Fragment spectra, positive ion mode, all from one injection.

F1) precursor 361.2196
(67.0539,11) = C5H7+
(68.9967,8) = C3HO2+
(71.0851,52) = C5H11+
(79.0540,5) = C6H7+
(81.0695,13) = C6H9+
(83.0853,5) = C6H11+
(85.1007,35) = C6H13+
(89.0594,12) = C4H9O2+
(93.0696,5) = C7H9+
(95.0486,7) = C6H7O+
(95.0851,13) = C7H11+
(97.1007,7) = C7H13+
(103.0752,7) = C5H11O2+
(105.0695,8) = C8H9+
(109.0644,7) = C7H9O+
(109.1006,6) = C8H13+
(121.1006,5) = C9H13+
(129.0177,100) = C5H5O4+
(136.9898,5)
(139.0021,9)
(147.1163,7) = C11H15+
(157.0125,10) = C6H5O5+
(185.0800,42) = C9H13O4+
(245.2251,5)
(263.2356,6)
(295.7951,5)
Tentatively Tributyl citrate, CCCCOC(=O)CC(O)(CC(=O)OCCCC)C(=O)OCCCC (C18H32O7, [M+H]+). (p = 0.54) The spectrum may be mixed. RT = 104 s Energy setting: 35.
Candidates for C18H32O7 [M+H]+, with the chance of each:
- Tributyl citrate, CCCCOC(=O)CC(O)(CC(=O)OCCCC)C(=O)OCCCC, p=54%
- CCCCCCCCOC(=O)CC(O)(CC(=O)OCCCC)C(=O)O, p=17%
- 2-(2-dodecoxy-2-oxoethyl)-2-hydroxybutanedioic acid, CCCCCCCCCCCCOC(=O)CC(O)(CC(=O)O)C(=O)O, p=7%
- tris(2-methylpropyl) 2-hydroxypropane-1,2,3-tricarboxylate, CC(C)COC(=O)CC(O)(CC(=O)OCC(C)C)C(=O)OCC(C)C, p=6%
- not listed, p=16%

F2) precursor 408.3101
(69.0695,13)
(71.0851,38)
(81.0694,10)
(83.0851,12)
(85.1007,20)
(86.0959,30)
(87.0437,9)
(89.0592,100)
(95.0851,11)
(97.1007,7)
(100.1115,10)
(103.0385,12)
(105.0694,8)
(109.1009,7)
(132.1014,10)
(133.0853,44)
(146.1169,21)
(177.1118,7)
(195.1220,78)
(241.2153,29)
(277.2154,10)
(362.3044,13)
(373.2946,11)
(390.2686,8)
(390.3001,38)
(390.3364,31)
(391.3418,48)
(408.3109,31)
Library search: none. No confident formula. The spectrum may be mixed. RT = 105 s Energy setting: 35.

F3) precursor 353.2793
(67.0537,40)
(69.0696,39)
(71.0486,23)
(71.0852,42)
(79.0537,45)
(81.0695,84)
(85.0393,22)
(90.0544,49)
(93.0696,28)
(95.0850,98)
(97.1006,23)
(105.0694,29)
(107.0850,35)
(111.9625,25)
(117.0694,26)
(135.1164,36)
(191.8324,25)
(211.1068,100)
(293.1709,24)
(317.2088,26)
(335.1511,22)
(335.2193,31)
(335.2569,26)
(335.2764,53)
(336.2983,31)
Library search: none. Candidate ion formulas, none certain: C20H37N2O3+, score 0.11. The spectrum may be mixed. RT = 107 s Energy setting: 35.

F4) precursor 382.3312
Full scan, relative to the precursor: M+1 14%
(72.0804,3)
(100.0752,100) = C5H10NO+
(101.0592,4) = C5H9O2+
(118.0857,11) = C5H12NO2+
(364.2841,3)
(382.3307,5) = C23H44NO3+ precursor
Tentatively the lipid FA 18:1 amide of valine (C23H43NO3, [M+H]+). (p = 0.56). RT = 107 s Energy setting: 35.

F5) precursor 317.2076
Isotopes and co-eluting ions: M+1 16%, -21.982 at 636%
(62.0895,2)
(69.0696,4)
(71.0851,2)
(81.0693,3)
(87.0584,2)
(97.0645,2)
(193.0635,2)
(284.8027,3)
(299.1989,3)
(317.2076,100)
Ion formula C18H30NaO3+; adduct and structure open. This ion alone may not settle the call. RT = 108 s Energy setting: 35.

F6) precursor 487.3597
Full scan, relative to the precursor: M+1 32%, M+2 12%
(69.0695,1) = C5H9+
(81.0695,1) = C6H9+
(83.0850,1) = C6H11+
(91.0537,1) = C7H7+
(95.0850,1) = C7H11+
(97.1005,1) = C7H13+
(109.1007,1) = C8H13+
(125.0955,1) = C8H13O+
(133.1003,2) = C10H13+
(134.1040,1)
(189.1109,1) = C9H17O4+
(190.1149,1)
(416.3206,1)
(434.3326,1)
(452.3438,2)
(487.3587,100) = C27H51O7+ precursor
Best ion formula, uncertain: C27H51O7+. May be an in-source fragment. (p = 0.85). RT = 108 s Energy setting: 35.

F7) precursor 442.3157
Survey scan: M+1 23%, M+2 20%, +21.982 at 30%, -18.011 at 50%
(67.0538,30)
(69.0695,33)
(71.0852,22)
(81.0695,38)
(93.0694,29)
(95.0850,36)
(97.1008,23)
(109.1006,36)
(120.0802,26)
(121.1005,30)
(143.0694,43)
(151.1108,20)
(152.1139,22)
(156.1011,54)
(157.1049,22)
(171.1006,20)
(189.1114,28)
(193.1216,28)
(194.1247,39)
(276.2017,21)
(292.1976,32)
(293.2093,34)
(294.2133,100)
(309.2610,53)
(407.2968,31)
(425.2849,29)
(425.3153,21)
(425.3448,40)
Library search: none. No confident formula. RT = 109 s Energy setting: 35.

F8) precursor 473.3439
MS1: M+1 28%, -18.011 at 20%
(67.0538,2) = C5H7+
(81.0693,3) = C6H9+
(83.0850,2) = C6H11+
(93.0693,1) = C7H9+
(95.0847,3) = C7H11+
(97.1005,1) = C7H13+
(105.0692,1) = C8H9+
(107.0849,1) = C8H11+
(109.1006,1) = C8H13+
(119.0847,2) = C9H11+
(121.1004,1) = C9H13+
(125.0951,1) = C8H13O+
(135.1156,1) = C10H15+
(136.9262,1)
(145.1005,1) = C11H13+
(147.1159,1) = C11H15+
(175.0959,2) = C8H15O4+
(224.1616,1)
(245.8601,1)
(280.2007,1)
(293.2096,1)
(295.2254,1)
(321.2365,1)
(390.3273,1)
(420.3167,2)
(438.3270,2)
(455.3235,1)
(473.3430,100) = C24H50NaO7+ precursor
Best ion formula, uncertain: C24H50NaO7+. This ion alone may not settle the call. (p = 0.75). RT = 109 s Energy setting: 35.

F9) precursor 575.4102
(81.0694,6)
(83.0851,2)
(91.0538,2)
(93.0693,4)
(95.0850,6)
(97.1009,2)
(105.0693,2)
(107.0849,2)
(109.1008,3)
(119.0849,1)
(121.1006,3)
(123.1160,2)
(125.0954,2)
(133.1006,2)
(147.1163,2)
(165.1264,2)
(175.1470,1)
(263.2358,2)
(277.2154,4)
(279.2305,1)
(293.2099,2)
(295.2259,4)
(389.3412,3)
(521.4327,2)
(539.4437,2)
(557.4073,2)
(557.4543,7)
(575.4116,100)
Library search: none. No confident formula. The spectrum may be mixed. RT = 110 s Energy setting: 35.

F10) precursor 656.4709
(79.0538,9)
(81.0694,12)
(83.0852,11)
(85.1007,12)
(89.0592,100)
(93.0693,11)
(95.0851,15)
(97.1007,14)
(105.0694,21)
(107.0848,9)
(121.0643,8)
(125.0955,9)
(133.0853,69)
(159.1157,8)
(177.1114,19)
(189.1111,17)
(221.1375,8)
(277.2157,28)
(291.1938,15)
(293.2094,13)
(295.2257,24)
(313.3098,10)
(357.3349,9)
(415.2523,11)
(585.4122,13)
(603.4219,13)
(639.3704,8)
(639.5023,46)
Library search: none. No confident formula. The spectrum may be mixed. RT = 112 s Energy setting: 35.

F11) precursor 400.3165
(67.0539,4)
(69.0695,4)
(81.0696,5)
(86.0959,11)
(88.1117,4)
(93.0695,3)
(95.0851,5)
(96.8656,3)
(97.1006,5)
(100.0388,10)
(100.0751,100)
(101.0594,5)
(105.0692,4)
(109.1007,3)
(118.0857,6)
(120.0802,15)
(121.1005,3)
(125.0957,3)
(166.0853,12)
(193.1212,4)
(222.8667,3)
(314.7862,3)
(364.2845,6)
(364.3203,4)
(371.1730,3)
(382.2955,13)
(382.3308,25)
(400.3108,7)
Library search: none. No confident formula. RT = 113 s Energy setting: 35.

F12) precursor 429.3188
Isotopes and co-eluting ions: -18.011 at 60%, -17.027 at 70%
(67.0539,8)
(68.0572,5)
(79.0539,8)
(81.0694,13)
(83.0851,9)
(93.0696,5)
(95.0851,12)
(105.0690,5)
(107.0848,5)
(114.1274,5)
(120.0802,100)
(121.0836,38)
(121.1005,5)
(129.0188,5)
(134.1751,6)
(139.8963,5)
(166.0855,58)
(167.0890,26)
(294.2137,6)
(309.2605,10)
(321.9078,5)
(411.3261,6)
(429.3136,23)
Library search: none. No confident formula. RT = 113 s Energy setting: 35.

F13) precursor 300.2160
(57.0696,50) = C4H9+
(67.0538,53) = C5H7+
(69.0695,65) = C5H9+
(70.0728,26)
(74.0960,72) = C4H12N+
(79.0538,28) = C6H7+
(81.0694,70) = C6H9+
(83.0487,32) = C5H7O+
(83.0851,72) = C6H11+
(89.0592,25)
(93.0694,40) = C7H9+
(95.0850,52) = C7H11+
(97.0642,25) = C6H9O+
(97.1007,53) = C7H13+
(105.0693,25) = C8H9+
(109.1006,27) = C8H13+
(110.1039,26)
(111.0435,69) = C6H7O2+
(121.1006,56) = C9H13+
(153.1267,34) = C10H17O+
(163.1110,59) = C11H15O+
(167.1060,28) = C10H15O2+
(181.1217,48) = C11H17O2+
(191.1058,46)
(209.1163,41)
(227.1270,33) = C12H19O4+
(264.2390,26)
(282.2054,100) = C16H28NO3+
Ion C16H30NO4+, likely [M+H]+ of C16H29NO4; structure open. (p = 0.72) The spectrum may be mixed. RT = 117 s Energy setting: 35.

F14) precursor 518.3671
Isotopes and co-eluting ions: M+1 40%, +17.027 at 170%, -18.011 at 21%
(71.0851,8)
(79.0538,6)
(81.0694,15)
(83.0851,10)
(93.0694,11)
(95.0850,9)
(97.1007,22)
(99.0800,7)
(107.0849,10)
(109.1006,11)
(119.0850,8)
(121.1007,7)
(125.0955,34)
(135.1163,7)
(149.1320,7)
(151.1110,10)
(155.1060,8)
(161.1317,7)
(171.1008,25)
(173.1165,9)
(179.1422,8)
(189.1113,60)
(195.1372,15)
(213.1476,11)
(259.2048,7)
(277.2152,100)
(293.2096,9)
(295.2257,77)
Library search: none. Candidate ion formulas, none certain: C27H52NO8+, score 0.90. Assuming C27H52NO8+: fragment formulas: 295.2257 C18H31O3+, 277.2152 C18H29O2+, 259.2048 C18H27O+, 213.1476 C12H21O3+, 195.1372 C12H19O2+, 189.1113 C9H17O4+, 179.1422 C12H19O+, 173.1165 C9H17O3+, 171.1008 C9H15O3+, 161.1317 C12H17+, 155.1060 C9H15O2+, 151.1110 C10H15O+, 149.1320 C11H17+, 135.1163 C10H15+, 125.0955 C8H13O+, 121.1007 C9H13+, 119.0850 C9H11+, 109.1006 C8H13+, 107.0849 C8H11+, 99.0800 C6H11O+, 97.1007 C7H13+, 95.0850 C7H11+, 93.0694 C7H9+, 83.0851 C6H11+, 81.0694 C6H9+, 79.0538 C6H7+, 71.0851 C5H11+. RT = 121 s Energy setting: 35.

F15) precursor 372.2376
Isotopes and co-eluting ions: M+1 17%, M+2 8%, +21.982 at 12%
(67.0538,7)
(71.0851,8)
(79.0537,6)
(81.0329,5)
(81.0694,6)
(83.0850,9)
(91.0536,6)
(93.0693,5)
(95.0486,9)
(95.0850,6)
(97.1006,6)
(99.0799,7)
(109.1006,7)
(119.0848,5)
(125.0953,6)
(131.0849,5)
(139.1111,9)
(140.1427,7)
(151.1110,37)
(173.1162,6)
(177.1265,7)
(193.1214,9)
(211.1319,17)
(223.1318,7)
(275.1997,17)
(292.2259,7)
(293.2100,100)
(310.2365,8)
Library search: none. Candidate ion formulas, none certain: C19H34NO6+, score 0.76. Assuming C19H34NO6+: fragment formulas: 310.2365 C18H32NO3+, 293.2100 C18H29O3+, 292.2259 C18H30NO2+, 275.1997 C18H27O2+, 223.1318 C13H19O3+, 211.1319 C12H19O3+, 193.1214 C12H17O2+, 177.1265 C12H17O+, 173.1162 C9H17O3+, 151.1110 C10H15O+, 140.1427 C9H18N+, 139.1111 C9H15O+, 131.0849 C10H11+, 125.0953 C8H13O+, 119.0848 C9H11+, 109.1006 C8H13+, 99.0799 C6H11O+, 97.1006 C7H13+, 95.0850 C7H11+, 95.0486 C6H7O+, 93.0693 C7H9+, 91.0536 C7H7+, 83.0850 C6H11+, 81.0694 C6H9+, 81.0329 C5H5O+, 79.0537 C6H7+, 71.0851 C5H11+, 67.0538 C5H7+. RT = 122 s Energy setting: 35.

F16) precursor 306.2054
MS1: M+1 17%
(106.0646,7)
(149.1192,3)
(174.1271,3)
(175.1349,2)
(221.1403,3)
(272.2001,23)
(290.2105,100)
Ion formula C18H28NO3+; adduct and structure open. RT = 126 s Energy setting: 35.

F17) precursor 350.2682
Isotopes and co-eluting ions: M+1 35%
(67.0538,21) = C5H7+
(79.0537,15) = C6H7+
(81.0694,18) = C6H9+
(90.0544,100) = C3H8NO2+
(91.0536,8) = C7H7+
(93.0693,18) = C7H9+
(95.0850,17) = C7H11+
(105.0693,45) = C8H9+
(107.0848,10) = C8H11+
(109.1004,9) = C8H13+
(119.0848,8) = C9H11+
(121.1005,13) = C9H13+
(122.0958,13) = C8H12N+
(131.0848,6) = C10H11+
(133.1003,5) = C10H13+
(135.1160,8) = C10H15+
(145.1005,6) = C11H13+
(147.1160,11) = C11H15+
(161.1317,6) = C12H17+
(243.2097,8) = C18H27+
(261.2203,22) = C18H29O+
(286.2153,12) = C19H28NO+
(304.2256,10) = C19H30NO2+
(314.2102,28)
(314.2457,6) = C21H32NO+
(332.2206,66)
(332.2566,19) = C21H34NO2+
(350.2680,23) = C21H36NO3+ precursor
Tentatively the lipid FA 18:3 amide of alanine (C21H35NO3, [M+H]+). (p = 0.69). RT = 126 s Energy setting: 35.

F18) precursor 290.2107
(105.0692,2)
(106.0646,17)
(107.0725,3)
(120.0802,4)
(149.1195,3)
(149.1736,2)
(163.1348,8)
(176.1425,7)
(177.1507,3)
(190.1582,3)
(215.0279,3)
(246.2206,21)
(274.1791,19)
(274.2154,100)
Ion formula C18H28NO2+; adduct and structure open. RT = 126 s Energy setting: 35.

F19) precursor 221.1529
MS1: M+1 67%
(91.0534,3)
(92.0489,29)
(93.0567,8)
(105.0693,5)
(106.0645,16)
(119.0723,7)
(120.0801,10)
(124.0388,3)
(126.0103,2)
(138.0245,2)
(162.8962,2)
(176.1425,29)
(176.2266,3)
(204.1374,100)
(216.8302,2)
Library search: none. No confident formula. RT = 126 s Energy setting: 35.

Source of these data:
Sample origin: Homo sapiens
Mass spectrometer: Obitrap ID-X Tribrid
Study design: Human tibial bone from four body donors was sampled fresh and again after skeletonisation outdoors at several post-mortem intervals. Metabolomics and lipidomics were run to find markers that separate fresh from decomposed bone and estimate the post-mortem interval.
Method: HILIC, positive ESI, metabolomics
Decomposition stage: Skeletonised
Material: tibial bone
Time: 872 days post-mortem
Clinical group: deceased body donor
Study: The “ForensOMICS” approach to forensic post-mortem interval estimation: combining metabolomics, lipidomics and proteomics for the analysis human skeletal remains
